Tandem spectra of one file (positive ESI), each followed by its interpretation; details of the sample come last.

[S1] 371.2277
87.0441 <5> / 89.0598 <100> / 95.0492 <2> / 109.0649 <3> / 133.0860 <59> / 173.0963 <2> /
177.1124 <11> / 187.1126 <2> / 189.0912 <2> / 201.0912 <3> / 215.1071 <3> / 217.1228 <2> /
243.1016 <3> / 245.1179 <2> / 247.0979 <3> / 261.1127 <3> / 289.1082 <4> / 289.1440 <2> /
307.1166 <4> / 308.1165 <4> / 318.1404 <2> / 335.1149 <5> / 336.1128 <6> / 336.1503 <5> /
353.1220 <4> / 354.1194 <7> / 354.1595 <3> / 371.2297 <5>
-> [M+H]+ of C16H34O9; best candidate, uncertain: Octaethylene glycol, OCCOCCOCCOCCOCCOCCOCCOCCO. Confidence 0.65. tR 231 s.
Possible structures for C16H34O9 [M+H]+ (probability): Octaethylene glycol, OCCOCCOCCOCCOCCOCCOCCOCCO (0.65); not listed (0.35)

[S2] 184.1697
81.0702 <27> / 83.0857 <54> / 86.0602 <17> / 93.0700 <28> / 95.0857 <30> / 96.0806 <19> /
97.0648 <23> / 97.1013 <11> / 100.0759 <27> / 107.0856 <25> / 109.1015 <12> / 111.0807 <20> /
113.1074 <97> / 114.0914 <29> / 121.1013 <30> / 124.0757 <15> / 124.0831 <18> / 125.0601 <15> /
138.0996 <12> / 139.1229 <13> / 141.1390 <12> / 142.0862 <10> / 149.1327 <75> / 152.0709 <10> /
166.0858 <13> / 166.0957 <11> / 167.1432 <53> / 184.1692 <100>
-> Precursor loses NH3 to 167.1432, H2O + NH3 to 149.1327. Ion formula C11H22NO+; adduct and structure open. Confidence 1.00. tR 405 s.
Possible structures for C11H23NO2 [M+H-H2O]+ (probability): 3-hydroxyundecanamide, CCCCCCCCC(O)CC(N)=O (0.05); not listed (0.95)

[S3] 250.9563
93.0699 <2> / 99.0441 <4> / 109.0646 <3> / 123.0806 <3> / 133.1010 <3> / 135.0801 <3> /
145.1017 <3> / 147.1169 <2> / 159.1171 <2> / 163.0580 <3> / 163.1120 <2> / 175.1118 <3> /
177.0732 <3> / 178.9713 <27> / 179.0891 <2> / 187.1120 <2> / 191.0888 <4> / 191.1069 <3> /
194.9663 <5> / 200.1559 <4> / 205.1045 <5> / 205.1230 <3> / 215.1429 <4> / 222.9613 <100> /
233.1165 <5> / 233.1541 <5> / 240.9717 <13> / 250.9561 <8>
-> Likely inorganic or metal-containing ion. A better scan would help confirm this. Confidence 0.78. tR 52 s.

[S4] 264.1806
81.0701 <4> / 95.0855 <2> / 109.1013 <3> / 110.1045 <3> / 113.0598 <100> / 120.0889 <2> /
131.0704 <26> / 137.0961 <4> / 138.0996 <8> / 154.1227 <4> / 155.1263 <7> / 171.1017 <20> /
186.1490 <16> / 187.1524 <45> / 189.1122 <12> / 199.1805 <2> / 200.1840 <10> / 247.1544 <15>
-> Precursor loses NH3 to 247.1544. Ion C12H26NO5+, likely [M+NH4]+ of C12H22O5; structure open. Confidence 0.90. tR 356 s.

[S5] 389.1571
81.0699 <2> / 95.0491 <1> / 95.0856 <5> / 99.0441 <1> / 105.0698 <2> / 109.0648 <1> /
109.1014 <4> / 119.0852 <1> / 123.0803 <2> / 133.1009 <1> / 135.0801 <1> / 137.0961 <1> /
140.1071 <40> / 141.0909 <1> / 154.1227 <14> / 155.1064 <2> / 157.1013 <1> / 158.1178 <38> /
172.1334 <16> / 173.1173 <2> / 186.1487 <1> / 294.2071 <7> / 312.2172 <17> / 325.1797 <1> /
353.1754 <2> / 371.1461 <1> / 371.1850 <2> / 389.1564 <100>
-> Tentative composition C19H26NaO7+. This ion alone may not settle the call. Much of the strong signal is not assigned to this ion. tR 435 s.

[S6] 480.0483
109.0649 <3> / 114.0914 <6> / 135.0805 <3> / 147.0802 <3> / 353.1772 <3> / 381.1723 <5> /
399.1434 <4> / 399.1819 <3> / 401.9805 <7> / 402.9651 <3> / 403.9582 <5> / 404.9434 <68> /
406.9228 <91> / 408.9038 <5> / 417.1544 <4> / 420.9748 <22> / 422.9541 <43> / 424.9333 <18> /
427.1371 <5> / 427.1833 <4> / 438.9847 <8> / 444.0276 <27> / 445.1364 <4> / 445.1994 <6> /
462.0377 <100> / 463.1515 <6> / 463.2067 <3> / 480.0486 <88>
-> Precursor loses H2O to 462.0377, 2 H2O to 444.0276, C3H9N to 420.9748. Small ions: 114.0914 C6H12NO+. tR 316 s.

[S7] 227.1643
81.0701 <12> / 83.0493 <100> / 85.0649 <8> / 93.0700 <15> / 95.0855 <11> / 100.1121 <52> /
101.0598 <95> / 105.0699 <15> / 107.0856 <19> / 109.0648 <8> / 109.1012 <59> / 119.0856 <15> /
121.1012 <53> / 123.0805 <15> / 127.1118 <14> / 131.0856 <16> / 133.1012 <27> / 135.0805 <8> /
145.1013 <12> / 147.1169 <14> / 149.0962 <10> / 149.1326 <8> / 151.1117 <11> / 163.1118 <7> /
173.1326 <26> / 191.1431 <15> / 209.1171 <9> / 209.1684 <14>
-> Precursor loses 2 H2O to 191.1431, 3 H2O to 173.1326. Ion C13H23O3+, likely [M+H]+ of C13H22O3; structure open. Confidence 0.90. tR 390 s.

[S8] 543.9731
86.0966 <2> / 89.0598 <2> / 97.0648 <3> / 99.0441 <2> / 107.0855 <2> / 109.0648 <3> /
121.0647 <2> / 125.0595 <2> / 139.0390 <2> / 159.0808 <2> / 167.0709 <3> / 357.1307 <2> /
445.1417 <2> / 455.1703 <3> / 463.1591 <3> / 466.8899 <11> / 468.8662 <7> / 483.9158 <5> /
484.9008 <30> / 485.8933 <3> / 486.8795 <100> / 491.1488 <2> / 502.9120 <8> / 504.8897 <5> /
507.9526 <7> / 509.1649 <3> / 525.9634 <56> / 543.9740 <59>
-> Precursor loses H2O to 525.9634, C3H9N to 484.9008. tR 277 s.

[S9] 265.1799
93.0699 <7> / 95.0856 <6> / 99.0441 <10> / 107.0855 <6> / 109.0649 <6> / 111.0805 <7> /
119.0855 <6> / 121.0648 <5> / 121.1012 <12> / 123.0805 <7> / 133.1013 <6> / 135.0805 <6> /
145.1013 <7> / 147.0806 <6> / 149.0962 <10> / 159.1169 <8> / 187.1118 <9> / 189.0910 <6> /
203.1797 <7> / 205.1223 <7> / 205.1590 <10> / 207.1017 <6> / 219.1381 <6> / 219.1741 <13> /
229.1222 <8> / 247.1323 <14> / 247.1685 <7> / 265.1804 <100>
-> Precursor loses H2O to 247.1685, CH2O2 to 219.1741, C2H6O to 219.1381, C2H4O2 to 205.1590. Ion formula C16H25O3+; adduct and structure open. Confidence 1.00. tR 318 s.

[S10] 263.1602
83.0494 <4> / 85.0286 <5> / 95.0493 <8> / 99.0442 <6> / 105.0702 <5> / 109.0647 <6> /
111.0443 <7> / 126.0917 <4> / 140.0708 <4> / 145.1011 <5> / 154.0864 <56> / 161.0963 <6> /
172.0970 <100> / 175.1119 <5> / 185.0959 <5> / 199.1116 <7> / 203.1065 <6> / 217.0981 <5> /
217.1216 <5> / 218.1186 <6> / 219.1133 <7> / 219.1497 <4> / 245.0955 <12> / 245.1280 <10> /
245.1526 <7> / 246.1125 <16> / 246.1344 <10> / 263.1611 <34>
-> Precursor loses NH3 to 246.1344, C3H9NO2 to 172.0970. Small ions: 172.0970 C8H14NO3+, 111.0443 C6H7O2+, 109.0647 C7H9O+, 99.0442 C5H7O2+, 95.0493 C6H7O+. Ranked ion formulas (unconfirmed): C11H23N2O5+, score 0.89. If right, neutral C11H22N2O5, [M+H]+. tR 55 s.

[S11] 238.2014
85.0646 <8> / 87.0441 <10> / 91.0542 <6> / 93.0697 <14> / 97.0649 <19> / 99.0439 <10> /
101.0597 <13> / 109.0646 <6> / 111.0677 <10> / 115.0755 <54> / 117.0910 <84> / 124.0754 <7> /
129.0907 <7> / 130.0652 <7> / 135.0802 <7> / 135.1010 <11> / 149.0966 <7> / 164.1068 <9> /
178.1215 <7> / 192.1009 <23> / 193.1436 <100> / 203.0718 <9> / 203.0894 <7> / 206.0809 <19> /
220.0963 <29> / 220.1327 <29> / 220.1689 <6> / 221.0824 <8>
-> Precursor loses C2H7N to 193.1436. Ion C11H28NO4+, likely [M+NH4]+ of C11H24O4; structure open. Confidence 0.78. tR 230 s.

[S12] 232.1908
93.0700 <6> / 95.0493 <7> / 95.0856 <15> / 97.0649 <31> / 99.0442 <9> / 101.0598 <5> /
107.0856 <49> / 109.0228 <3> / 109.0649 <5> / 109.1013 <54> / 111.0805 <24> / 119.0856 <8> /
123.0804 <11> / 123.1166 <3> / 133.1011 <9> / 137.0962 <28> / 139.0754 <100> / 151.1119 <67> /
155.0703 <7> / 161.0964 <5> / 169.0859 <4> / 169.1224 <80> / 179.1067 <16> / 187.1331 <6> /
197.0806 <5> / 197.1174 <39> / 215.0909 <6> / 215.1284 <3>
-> Ion C12H26NO3+, likely [M+NH4]+ of C12H22O3; structure open. Confidence 0.92. tR 228 s.

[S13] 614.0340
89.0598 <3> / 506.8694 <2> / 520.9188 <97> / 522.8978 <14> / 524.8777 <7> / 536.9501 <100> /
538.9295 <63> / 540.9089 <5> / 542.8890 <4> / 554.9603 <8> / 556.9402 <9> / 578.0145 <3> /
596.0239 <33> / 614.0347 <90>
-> Likely inorganic or metal-containing ion. Confidence 0.80. tR 432 s.

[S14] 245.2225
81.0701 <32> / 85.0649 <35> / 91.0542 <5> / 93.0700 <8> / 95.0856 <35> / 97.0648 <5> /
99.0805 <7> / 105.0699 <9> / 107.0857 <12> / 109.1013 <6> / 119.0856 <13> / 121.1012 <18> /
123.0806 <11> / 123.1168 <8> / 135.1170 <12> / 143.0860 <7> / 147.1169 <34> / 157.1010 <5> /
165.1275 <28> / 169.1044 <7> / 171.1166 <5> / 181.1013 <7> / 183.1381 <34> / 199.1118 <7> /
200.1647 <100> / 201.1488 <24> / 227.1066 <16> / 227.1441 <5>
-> Precursor loses C2H7N to 200.1647. Tentative composition C13H29N2O2+. This ion alone may not settle the call. Confidence 0.71. tR 392 s.

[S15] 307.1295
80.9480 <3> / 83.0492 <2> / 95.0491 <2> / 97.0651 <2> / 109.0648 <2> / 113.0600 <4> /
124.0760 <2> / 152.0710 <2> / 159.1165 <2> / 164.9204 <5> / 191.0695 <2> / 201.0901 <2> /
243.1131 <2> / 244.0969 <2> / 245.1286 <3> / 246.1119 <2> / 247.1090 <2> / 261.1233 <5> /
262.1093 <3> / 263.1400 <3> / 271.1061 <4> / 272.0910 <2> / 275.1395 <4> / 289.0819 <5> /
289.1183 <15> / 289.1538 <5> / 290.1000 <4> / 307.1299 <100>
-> Precursor loses H2O to 289.1183, CO2 to 263.1400, CH3NO to 262.1093, CH2O2 to 261.1233. Ion formula C15H19N2O5+; adduct and structure open. A better scan would help confirm this. Confidence 0.95. tR 44 s.

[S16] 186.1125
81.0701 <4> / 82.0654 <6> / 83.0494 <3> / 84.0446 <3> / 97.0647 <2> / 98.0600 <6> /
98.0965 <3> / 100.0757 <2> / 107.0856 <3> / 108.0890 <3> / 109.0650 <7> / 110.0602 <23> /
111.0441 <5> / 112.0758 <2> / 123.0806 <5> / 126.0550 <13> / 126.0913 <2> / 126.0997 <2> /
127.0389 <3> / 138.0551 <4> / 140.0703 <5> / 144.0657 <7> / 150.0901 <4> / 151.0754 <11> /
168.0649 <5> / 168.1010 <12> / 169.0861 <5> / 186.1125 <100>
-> Precursor loses NH3 to 169.0861, H2O to 168.1010, H2O + NH3 to 151.0754, C3H6 to 144.0657. Ion C9H16NO3+, likely [M+H]+ of C9H15NO3; structure open. Confidence 0.85. tR 80 s.

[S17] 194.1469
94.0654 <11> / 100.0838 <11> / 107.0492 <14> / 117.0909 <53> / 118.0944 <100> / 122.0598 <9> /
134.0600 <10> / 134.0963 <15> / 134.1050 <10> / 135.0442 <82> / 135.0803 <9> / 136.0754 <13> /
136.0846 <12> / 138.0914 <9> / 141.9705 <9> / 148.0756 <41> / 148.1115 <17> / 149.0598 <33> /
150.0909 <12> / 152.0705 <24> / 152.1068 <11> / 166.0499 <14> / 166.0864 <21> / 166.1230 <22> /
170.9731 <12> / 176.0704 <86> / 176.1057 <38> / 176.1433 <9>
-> Ion formula C9H21O4+; adduct and structure open. What was isolated is the M+1 isotope of that ion. tR 208 s.

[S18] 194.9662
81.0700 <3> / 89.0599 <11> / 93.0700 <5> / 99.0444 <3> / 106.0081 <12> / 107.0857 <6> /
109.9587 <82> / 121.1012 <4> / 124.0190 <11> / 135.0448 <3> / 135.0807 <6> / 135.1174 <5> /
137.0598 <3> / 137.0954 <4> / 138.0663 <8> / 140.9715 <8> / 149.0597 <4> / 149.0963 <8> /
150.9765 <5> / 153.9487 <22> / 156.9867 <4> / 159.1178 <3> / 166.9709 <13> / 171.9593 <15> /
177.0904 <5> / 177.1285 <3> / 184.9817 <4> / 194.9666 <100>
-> Likely inorganic or metal-containing ion. A better scan would help confirm this. Confidence 0.78. tR 36 s.

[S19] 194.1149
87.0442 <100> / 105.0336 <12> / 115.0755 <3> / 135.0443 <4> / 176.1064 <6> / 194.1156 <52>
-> Tentative composition C9H17NNaO2+. This ion alone may not settle the call. Confidence 0.81. tR 264 s.

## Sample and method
Source given for the study: environmental samples
MS platform: Q Exactive
Study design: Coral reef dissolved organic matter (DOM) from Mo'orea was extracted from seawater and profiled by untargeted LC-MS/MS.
Method: Q Exactive LC-MS/MS, PPL extract
Setting: coral reef, Mo'orea
Material: seawater DOM (PPL extract)
Data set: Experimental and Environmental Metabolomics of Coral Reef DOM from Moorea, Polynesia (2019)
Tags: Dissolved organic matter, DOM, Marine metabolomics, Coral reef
